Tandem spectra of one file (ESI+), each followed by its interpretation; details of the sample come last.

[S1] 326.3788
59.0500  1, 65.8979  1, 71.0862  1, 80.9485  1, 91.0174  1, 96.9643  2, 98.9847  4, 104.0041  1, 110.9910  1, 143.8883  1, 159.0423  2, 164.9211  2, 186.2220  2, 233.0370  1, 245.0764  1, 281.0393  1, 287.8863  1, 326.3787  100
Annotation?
Ion formula probably C22H48N+. Elutes at 0.1 min. Collision energy 27.5.

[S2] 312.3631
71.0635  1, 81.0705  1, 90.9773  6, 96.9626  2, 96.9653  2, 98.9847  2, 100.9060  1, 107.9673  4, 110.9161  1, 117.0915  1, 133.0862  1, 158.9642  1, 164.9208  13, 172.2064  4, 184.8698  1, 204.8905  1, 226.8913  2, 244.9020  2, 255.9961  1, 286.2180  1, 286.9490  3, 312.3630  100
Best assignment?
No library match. No formula scored well. By mass alone: 172.2064 C11H26N+, 81.0705 C6H9+. The spectrum may be mixed. Elutes at 0.1 min. Collision energy 27.5.

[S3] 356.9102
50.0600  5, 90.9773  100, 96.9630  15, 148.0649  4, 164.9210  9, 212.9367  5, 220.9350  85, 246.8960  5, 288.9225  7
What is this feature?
Likely inorganic or metal-containing ion. This scan alone may not settle the call. Confidence 0.78. The spectrum may be mixed. Elutes at 0.1 min. Collision energy 27.5.

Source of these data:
Sample origin: Homo sapiens
MS platform: Thermo Q Exactive Orbitrap
Extract: acetonitrile phase (polar lipids)
Material: adipose tissue
Clinical group: healthy
Sample metadata: chromatography: Reversed phase; Thermo Accucore C18 (150 x 2.1mm,2.6um); sample source: Gluteal WAT; extraction phase: ACN
Title: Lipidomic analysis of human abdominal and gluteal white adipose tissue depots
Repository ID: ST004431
